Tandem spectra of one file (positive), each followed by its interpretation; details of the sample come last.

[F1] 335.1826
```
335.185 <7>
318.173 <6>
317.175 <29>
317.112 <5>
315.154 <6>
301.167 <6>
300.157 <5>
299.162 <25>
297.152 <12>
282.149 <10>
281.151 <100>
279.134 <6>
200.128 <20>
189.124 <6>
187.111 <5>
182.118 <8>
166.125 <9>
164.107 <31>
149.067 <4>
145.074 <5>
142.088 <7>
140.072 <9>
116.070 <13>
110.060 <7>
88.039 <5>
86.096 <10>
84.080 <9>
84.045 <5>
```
Precursor loses 2 H2O to 299.162, 3 H2O to 281.151. Fragments with one fitting formula: 140.072 C7H10NO2+, 88.039 C3H6NO2+. Eluted at 0.6 min.

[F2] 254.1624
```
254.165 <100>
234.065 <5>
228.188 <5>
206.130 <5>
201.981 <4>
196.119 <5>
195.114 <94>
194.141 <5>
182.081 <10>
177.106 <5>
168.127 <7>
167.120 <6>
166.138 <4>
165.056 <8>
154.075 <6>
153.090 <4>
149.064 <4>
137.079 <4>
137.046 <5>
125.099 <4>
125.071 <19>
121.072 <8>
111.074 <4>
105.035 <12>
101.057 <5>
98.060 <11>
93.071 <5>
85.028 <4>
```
Fragments with one fitting formula: 93.071 C7H9+. Eluted at 0.7 min.

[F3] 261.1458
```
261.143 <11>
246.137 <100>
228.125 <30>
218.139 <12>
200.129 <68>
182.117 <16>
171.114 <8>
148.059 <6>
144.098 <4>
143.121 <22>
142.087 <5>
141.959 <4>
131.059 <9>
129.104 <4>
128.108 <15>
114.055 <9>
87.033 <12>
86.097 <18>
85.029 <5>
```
Best ion formula, uncertain: C11H21N2O5+. This scan alone may not settle the call. Eluted at 0.7 min.

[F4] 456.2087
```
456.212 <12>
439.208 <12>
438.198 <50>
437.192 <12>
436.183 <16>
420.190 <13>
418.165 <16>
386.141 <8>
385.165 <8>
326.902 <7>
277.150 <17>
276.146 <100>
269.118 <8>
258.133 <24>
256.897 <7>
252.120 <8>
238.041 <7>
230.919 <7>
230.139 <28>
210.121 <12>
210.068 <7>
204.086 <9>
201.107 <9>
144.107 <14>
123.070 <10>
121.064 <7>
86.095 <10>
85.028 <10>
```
C18H34NO12+; most likely C18H33NO12 as [M+H]+. No structure assigned. This scan alone may not settle the call. Estimated probability 0.76. Eluted at 0.7 min.
Possible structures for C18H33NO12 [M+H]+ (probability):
  CC(C)CC(NCC1(O)OCC(O)C(OC2OC(CO)C(O)C(O)C2O)C1O)C(=O)O (0.07)
  CC(C)CC(NCC1(O)OC(CO)C(OC2OC(CO)C(O)C(O)C2O)C1O)C(=O)O (0.04)
  CC(C)CC(N)C(=O)OC1C(O)C(CO)OC(OC2OC(CO)C(O)C(O)C2O)C1O (0.04)
  none of these (0.85)
Peaks:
  85.028 C4H5O2+
  230.139 C11H20NO4+
  276.146 C12H22NO6+ (C6H12O6 lost)
  420.190 C18H30NO10+ (2 H2O lost)
  437.192 C18H31NO11+•
  438.198 C18H32NO11+ (H2O lost)
  456.212 C18H34NO12+ (precursor)

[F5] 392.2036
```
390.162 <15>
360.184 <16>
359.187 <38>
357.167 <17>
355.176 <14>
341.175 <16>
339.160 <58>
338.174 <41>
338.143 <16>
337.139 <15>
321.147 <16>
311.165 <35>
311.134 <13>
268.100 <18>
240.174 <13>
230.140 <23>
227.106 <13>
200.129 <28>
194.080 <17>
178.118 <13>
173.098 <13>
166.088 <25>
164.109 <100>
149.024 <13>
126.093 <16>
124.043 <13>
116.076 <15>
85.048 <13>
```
Precursor loses H2O + NH3 to 357.167. Fragments with one fitting formula: 126.093 C7H12NO+. Eluted at 1.0 min.

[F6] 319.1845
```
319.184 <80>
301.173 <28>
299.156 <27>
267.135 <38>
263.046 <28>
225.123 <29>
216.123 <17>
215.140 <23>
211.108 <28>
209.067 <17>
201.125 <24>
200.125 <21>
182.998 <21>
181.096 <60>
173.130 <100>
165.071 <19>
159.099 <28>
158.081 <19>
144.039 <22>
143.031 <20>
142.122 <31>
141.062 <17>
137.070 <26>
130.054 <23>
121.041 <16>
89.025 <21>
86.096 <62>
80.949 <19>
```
Fragments with one fitting formula: 89.025 C3H5O3+. Eluted at 1.3 min.

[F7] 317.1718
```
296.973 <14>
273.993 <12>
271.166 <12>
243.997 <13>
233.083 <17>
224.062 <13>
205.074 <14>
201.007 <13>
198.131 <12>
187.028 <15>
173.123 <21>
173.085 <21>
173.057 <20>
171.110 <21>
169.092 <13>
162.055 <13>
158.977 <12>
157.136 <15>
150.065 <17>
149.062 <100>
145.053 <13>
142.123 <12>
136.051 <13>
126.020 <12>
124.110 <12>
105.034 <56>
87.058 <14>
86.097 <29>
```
Precursor loses CH2O2 to 271.166. Fragments with one fitting formula: 126.020 C5H4NO3+, 86.097 C5H12N+. Eluted at 1.3 min.

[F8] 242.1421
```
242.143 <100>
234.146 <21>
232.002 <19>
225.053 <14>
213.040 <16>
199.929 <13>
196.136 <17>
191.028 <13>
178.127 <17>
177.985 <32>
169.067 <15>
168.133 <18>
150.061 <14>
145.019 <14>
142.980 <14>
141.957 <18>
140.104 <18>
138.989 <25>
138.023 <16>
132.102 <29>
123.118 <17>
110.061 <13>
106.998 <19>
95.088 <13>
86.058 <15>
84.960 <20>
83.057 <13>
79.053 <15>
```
Precursor loses CH2O2 to 196.136. Fragments with one fitting formula: 123.118 C9H15+. Eluted at 1.4 min.

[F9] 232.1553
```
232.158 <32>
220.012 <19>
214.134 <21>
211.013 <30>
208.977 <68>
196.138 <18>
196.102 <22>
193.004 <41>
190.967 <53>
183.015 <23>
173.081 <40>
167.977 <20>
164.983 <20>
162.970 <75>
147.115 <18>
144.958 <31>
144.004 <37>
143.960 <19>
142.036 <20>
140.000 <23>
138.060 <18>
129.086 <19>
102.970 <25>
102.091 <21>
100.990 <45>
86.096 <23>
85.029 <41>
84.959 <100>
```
Best ion formula, uncertain: C11H22NO4+. Much of the strong signal is not assigned to this ion. Eluted at 1.7 min.

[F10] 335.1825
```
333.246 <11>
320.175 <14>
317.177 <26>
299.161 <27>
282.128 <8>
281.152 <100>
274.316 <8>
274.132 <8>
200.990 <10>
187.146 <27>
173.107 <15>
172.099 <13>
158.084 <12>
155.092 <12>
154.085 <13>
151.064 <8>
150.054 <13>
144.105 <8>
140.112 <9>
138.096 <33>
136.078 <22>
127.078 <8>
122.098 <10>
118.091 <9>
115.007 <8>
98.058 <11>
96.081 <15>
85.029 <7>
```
Precursor loses 2 H2O to 299.161. Fragments with one fitting formula: 96.081 C6H10N+, 85.029 C4H5O2+. Eluted at 2.0 min.

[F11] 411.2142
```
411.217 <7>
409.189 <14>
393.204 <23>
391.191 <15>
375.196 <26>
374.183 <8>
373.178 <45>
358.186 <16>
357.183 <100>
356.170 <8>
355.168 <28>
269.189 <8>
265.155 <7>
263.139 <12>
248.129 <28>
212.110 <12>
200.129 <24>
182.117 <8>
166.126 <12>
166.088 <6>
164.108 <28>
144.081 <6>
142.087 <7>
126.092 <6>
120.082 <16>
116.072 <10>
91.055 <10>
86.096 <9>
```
Best ion formula, uncertain: C20H31N2O7+. Estimated probability 0.57. Eluted at 2.8 min.
Peaks:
  86.096 C5H12N+
  91.055 C7H7+
  116.072 C5H10NO2+
  120.082 C8H10N+
  126.092 C7H12NO+
  142.087 C7H12NO2+
  144.081 C10H10N+
  164.108 C10H14NO+
  166.088 C9H12NO2+
  200.129 C10H18NO3+
  248.129 C14H18NO3+ (C6H13NO4 lost)
  357.183 C20H25N2O4+ (3 H2O lost)
  393.204 C20H29N2O6+ (H2O lost)
  411.217 C20H31N2O7+ (precursor)

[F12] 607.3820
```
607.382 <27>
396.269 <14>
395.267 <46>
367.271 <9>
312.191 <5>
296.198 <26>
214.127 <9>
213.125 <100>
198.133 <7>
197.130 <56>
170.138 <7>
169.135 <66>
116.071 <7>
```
Tentatively CC(C)C(NC(=O)C1CCCN1)C(=O)NC(C(=O)NC(C(=O)N1CCCC1C(=O)N1CCCC1C(=O)O)C(C)C)C(C)C or a related isomer (C30H50N6O7, [M+H]+). Likely class: Polypeptides. Estimated probability 0.63. Eluted at 2.8 min.
Possible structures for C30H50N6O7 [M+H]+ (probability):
  CC(C)C(NC(=O)C1CCCN1)C(=O)NC(C(=O)NC(C(=O)N1CCCC1C(=O)N1CCCC1C(=O)O)C(C)C)C(C)C (0.63)
  CC(C)C(N)C(=O)N1CCCC1C(=O)NC(C(=O)NC(C(=O)N1CCCC1C(=O)N1CCCC1C(=O)O)C(C)C)C(C)C (in silico) (0.04)
  none of these (0.33)
Peaks:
  116.071 C5H10NO2+
  169.135 C9H17N2O+
  197.130 C10H17N2O2+
  213.125 C10H17N2O3+
  296.198 C15H26N3O3+
  367.271 C18H39O7+
  395.267 C20H35N4O4+
  607.382 C30H51N6O7+ (precursor)

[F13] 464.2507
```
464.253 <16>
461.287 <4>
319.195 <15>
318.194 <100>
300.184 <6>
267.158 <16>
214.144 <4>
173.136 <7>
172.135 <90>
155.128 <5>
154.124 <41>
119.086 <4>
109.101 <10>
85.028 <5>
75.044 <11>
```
Precursor loses C6H10O4 to 318.194. Fragments with one fitting formula: 172.135 C9H18NO2+, 154.124 C9H16NO+, 109.101 C8H13+, 75.044 C3H7O2+. Eluted at 3.0 min.

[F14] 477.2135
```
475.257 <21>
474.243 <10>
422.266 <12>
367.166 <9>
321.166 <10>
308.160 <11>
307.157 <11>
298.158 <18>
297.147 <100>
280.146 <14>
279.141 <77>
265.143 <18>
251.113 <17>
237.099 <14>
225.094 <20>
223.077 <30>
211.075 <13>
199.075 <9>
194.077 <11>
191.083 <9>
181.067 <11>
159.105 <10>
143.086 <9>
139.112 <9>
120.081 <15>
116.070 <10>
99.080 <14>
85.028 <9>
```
Fragments with one fitting formula: 143.086 C11H11+, 120.081 C8H10N+, 116.070 C5H10NO2+, 85.028 C4H5O2+. Eluted at 3.1 min.

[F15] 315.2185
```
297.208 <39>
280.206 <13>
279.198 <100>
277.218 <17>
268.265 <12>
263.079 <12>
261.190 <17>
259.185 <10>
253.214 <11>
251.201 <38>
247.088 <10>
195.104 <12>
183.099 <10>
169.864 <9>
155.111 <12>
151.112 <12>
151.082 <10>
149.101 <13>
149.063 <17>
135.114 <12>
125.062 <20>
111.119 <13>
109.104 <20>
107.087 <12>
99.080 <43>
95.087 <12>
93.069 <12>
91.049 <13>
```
Best ion formula, uncertain: C17H31O5+. Eluted at 4.3 min.

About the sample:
Sample origin: Homo sapiens
Mass spectrometer: maXis
Study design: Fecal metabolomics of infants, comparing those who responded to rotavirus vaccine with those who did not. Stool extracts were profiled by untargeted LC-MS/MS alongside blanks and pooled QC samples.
Run details: treatment: antibiotic use: Never; clinical group: rotavirus vaccine responder; material: stool; cesarean delivery: No; extract: 90% ethanol
Title: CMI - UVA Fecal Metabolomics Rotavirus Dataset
